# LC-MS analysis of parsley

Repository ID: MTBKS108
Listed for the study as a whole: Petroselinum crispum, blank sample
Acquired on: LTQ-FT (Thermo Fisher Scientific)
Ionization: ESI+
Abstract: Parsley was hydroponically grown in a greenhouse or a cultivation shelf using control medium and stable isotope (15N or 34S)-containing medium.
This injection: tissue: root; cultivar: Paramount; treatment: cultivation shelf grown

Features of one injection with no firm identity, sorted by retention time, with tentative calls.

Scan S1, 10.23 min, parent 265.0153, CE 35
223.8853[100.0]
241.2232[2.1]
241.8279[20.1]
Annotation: Reads as inorganic or metal-containing ion. This scan alone may not settle the call.

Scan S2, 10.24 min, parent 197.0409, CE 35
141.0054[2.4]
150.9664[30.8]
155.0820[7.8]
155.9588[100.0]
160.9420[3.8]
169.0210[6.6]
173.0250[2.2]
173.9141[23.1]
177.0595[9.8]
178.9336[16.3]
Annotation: Reads as inorganic or metal-containing ion.

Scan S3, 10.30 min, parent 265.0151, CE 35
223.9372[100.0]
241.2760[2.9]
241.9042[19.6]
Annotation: Reads as inorganic or metal-containing ion. This scan alone may not settle the call.

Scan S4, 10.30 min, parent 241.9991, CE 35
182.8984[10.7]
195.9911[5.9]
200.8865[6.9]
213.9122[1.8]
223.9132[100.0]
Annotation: Reads as inorganic or metal-containing ion. This scan alone may not settle the call.

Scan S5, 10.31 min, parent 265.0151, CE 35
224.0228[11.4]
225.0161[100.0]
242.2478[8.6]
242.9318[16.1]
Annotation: Reads as inorganic or metal-containing ion. This scan alone may not settle the call.

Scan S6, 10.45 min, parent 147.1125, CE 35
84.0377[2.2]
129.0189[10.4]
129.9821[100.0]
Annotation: Best ion formula, uncertain: C6H15N2O2+. Much of the strong signal is not assigned to this ion.

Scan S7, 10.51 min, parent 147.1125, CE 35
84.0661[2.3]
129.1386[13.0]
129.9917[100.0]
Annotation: Best ion formula, uncertain: C6H15N2O2+. Much of the strong signal is not assigned to this ion.

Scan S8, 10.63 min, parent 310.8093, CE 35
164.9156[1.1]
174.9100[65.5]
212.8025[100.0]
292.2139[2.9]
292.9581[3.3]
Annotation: Reads as inorganic or metal-containing ion.

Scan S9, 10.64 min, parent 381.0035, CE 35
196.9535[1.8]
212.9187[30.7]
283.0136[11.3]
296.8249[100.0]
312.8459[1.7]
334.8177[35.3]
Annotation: Reads as inorganic or metal-containing ion.

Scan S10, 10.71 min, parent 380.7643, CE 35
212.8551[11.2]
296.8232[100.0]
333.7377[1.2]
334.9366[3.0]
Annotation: Reads as inorganic or metal-containing ion.

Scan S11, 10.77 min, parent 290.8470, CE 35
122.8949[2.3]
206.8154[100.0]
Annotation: Reads as inorganic or metal-containing ion. This scan alone may not settle the call.

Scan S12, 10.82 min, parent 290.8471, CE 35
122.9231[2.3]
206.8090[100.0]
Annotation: Reads as inorganic or metal-containing ion. This scan alone may not settle the call.

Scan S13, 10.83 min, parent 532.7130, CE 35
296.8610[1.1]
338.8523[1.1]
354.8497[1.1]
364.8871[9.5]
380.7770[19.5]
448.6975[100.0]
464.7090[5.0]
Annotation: Reads as inorganic or metal-containing ion.

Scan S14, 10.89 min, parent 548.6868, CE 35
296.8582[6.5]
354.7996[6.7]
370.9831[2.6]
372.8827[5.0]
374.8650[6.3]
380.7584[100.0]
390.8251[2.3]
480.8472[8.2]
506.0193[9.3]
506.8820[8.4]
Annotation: Reads as inorganic or metal-containing ion. This scan alone may not settle the call.

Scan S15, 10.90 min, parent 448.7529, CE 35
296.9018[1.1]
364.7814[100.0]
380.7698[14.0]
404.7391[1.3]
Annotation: Reads as inorganic or metal-containing ion.
